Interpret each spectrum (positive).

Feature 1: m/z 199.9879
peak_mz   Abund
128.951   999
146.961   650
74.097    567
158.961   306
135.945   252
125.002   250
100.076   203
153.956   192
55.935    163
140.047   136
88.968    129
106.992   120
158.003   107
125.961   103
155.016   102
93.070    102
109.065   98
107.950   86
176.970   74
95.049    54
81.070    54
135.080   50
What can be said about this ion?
Reads as inorganic or metal-containing ion. (p = 0.80). tR 3.6 min.

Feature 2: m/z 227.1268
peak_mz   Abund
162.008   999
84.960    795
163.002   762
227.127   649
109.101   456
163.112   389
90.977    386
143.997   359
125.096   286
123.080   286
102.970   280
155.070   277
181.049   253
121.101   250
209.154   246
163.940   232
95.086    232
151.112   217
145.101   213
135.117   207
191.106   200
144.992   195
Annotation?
Composition C12H19O4+; not identified further. A better scan would help confirm this. tR 3.5 min.

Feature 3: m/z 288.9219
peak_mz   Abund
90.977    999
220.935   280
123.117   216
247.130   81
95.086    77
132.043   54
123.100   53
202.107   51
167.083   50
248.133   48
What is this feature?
Reads as inorganic or metal-containing ion. (p = 0.80). tR 3.4 min.

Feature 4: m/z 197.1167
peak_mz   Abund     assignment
151.039   999
179.107   739       C11H15O2+ loss of H2O
197.116   464       C11H17O3+ precursor
113.964   380
179.070   348
125.060   333       C7H9O2+ loss of C4H8O
73.029    311       C3H5O2+
93.070    311       C7H9+
133.101   284       C10H13+ loss of CH2O2 + H2O
135.117   272       C10H15+ loss of CH2O3
107.086   270       C8H11+ loss of C3H6O3
131.974   228
95.085    182       C7H11+
137.096   169       C9H13O+ loss of C2H4O2
156.102   160
161.096   151       C11H13O+ loss of 2 H2O
81.070    135       C6H9+
91.054    131       C7H7+
137.060   122       C8H9O2+ loss of C3H8O
119.086   68        C9H11+ loss of C2H6O3
151.075   66        C9H11O2+ loss of C2H6O
105.070   64        C8H9+ loss of C3H8O3
Annotation?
Tentative composition C11H17O3+. (p = 0.83). tR 3.3 min.
Structure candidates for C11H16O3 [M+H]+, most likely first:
Loliolide, CC1(C)CC(O)CC2(C)OC(=O)C=C12: 0.11
other: 0.89

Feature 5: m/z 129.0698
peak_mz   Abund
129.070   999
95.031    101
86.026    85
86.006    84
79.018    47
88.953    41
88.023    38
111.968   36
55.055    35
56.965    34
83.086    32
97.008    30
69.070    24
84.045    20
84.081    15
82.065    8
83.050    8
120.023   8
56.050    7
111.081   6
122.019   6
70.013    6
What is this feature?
Low-mass fragments fit 55.055 C4H7+. tR 3.5 min.

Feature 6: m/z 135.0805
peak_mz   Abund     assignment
71.029    999
107.085   788       C8H11+ loss of CO
135.081   562       C9H11O+ precursor
79.054    459       C6H7+ loss of C3H4O
93.070    353       C7H9+ loss of C2H2O
83.038    159
91.054    153       C7H7+ loss of C2H4O
80.034    140
107.049   140       C7H7O+ loss of C2H4
73.065    122
105.070   110       C8H9+ loss of CH2O
56.965    107
67.054    97        C5H7+ loss of C4H4O
117.070   68        C9H9+ loss of H2O
105.055   65
70.025    63
109.845   59
70.021    55
Annotation?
Composition C9H11O+; not identified further. (p = 0.98). tR 3.4 min.
Structure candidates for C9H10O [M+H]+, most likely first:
Cinnamic alcohol, OCC=Cc1ccccc1: 0.09
2-Phenylpropanal, CC(C=O)c1ccccc1: 0.05
other: 0.86

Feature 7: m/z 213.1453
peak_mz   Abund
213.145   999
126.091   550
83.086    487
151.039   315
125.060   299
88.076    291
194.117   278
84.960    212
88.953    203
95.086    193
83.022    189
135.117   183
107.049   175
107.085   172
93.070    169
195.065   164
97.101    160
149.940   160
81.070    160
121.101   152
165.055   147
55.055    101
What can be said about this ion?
Tentative composition C10H22NaO3+. This ion alone may not settle the call. tR 3.5 min.

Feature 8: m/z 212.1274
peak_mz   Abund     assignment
88.953    999
126.091   992       C7H12NO+ loss of C4H6O2
83.086    719       C6H11+
194.117   682       C11H16NO2+ loss of H2O
212.128   640       C11H18NO3+ precursor
147.990   440
55.055    407       C4H7+
99.044    333       C5H7O2+
166.123   307       C10H16NO+ loss of CH2O2
106.963   266
125.060   233       C7H9O2+ loss of C4H9NO
109.065   205       C7H9O+
93.070    183       C7H9+
107.085   171       C8H11+
109.101   164       C8H13+
153.091   163       C9H13O2+ loss of C2H5NO
81.070    162       C6H9+
95.085    159       C7H11+
133.101   159       C10H13+ loss of CH5NO3
83.022    101
84.960    99
138.128   95        C9H16N+ loss of C2H2O3
Identity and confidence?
Tentative composition C11H18NO3+. (p = 0.81). tR 3.3 min.

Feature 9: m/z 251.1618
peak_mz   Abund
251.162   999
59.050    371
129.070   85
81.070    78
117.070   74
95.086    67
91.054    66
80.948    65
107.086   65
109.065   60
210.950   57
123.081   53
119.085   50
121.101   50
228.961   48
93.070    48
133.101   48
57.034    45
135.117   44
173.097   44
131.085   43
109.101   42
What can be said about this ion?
Low-mass fragments fit 109.101 C8H13+, 95.086 C7H11+, 81.070 C6H9+, 59.050 C3H7O+, 57.034 C3H5O+. tR 3.5 min.

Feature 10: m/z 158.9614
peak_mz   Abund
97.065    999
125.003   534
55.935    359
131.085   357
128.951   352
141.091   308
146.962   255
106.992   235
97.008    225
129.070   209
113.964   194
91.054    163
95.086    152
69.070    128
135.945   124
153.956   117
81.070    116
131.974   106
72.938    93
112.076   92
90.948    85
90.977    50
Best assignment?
Probably not a sample metabolite as such: iron adduct ion, FeC3H5NO3+. (p = 0.97). tR 3.6 min.

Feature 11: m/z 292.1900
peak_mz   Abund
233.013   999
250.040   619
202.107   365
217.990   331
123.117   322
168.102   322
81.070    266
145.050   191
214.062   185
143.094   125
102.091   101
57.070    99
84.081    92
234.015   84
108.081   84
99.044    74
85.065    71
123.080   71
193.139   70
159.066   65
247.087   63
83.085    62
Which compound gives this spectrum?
Tentative composition C17H26NO3+. A better scan would help confirm this. Much of the strong signal is not assigned to this ion. tR 3.6 min.

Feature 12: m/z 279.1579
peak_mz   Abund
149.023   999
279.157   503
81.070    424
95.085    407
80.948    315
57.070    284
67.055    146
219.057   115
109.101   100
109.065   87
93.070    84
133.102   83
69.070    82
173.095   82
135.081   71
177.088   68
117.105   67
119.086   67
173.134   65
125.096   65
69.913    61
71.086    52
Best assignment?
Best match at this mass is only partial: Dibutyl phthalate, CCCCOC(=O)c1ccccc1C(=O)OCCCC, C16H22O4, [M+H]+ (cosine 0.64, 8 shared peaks). Ranked ion formulas (unconfirmed): C16H23O4+ (score 0.28, explains 71%). Low-mass fragments fit 135.081 C9H11O+, 133.102 C10H13+, 119.086 C9H11+, 109.101 C8H13+, 95.085 C7H11+, 93.070 C7H9+, 81.070 C6H9+, 71.086 C5H11+, 69.070 C5H9+, 67.055 C5H7+, 57.070 C4H9+. tR 3.5 min.

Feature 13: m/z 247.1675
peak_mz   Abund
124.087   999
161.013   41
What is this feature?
Tentative composition C16H23O2+. A better scan would help confirm this. tR 3.5 min.

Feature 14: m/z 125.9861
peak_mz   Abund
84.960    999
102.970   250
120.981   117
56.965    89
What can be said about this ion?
Probably not a sample metabolite as such: calcium adduct ion, CaC3H4NO2+. (p = 0.65). tR 3.3 min.

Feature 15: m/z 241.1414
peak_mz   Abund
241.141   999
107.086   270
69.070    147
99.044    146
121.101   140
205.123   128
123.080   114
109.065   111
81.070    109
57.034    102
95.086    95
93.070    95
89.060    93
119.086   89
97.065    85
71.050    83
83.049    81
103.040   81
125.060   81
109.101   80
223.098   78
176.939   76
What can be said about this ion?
Low-mass fragments fit 109.101 C8H13+, 103.040 C4H7O3+, 93.070 C7H9+, 89.060 C4H9O2+, 71.050 C4H7O+, 69.070 C5H9+, 57.034 C3H5O+. tR 3.4 min.

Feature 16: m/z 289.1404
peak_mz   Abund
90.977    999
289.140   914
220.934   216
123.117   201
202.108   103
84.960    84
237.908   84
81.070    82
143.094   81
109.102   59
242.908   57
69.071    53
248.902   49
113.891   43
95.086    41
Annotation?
Low-mass fragments fit 123.117 C9H15+, 109.102 C8H13+, 81.070 C6H9+, 69.071 C5H9+. tR 3.4 min.

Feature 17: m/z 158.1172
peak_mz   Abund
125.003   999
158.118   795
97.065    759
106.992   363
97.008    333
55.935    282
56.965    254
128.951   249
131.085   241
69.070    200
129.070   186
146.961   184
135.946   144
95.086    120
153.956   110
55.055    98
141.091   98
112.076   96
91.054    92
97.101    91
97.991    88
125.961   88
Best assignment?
Tentative composition C8H16NO2+. A better scan would help confirm this. Much of the strong signal is not assigned to this ion. tR 3.5 min.

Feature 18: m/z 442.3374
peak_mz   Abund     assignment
59.050    999       C3H7O+
117.091   442       C6H13O2+
175.133   157       C9H19O3+
57.034    67        C3H5O+
233.175   48        C12H25O4+
What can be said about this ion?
[M+NH4]+ of C21H44O8, probably PPG (7), CC(O)COC(C)COC(C)COC(C)COC(C)COC(C)COC(C)CO. Likely class: Organooxygen compounds. (p = 0.86). tR 3.5 min.
Structure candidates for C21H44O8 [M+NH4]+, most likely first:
PPG (7), CC(O)COC(C)COC(C)COC(C)COC(C)COC(C)COC(C)CO: 0.86
CC(O)COCC(C)OCC(C)OCC(C)OCC(C)OCC(C)OCC(C)O: 0.03
other: 0.11

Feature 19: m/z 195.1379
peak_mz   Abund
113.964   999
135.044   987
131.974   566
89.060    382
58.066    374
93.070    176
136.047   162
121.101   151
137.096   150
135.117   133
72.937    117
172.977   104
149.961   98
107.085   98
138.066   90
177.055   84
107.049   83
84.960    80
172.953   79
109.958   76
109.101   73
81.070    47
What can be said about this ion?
Ion C12H19O2+, likely [M+H]+ of C12H18O2; structure open. Much of the strong signal is not assigned to this ion. tR 3.4 min.

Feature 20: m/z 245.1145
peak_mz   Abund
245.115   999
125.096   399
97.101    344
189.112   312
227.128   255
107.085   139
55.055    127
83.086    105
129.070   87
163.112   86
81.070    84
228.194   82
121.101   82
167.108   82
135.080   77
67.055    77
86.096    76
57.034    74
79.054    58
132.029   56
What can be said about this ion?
Low-mass fragments fit 163.112 C11H15O+, 121.101 C9H13+, 107.085 C8H11+, 97.101 C7H13+, 86.096 C5H12N+, 83.086 C6H11+, 81.070 C6H9+, 79.054 C6H7+, 67.055 C5H7+, 57.034 C3H5O+, 55.055 C4H7+. tR 3.5 min.

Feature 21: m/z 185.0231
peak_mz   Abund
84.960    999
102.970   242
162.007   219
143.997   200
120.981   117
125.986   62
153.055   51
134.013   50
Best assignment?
Probably not a sample metabolite as such: calcium adduct ion, CaC5H9N2O3+. (p = 0.93). tR 3.4 min.

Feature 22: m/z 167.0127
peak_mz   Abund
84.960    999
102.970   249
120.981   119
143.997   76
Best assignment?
Reads as inorganic or metal-containing ion. (p = 0.80). tR 3.4 min.

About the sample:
Acquired on: Q Exactive
Study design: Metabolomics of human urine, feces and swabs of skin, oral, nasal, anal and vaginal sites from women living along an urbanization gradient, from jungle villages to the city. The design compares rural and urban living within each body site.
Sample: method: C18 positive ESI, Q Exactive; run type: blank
Dataset: Amerindians UrbanizationGradient
Keywords: feces, urine, skin, urban
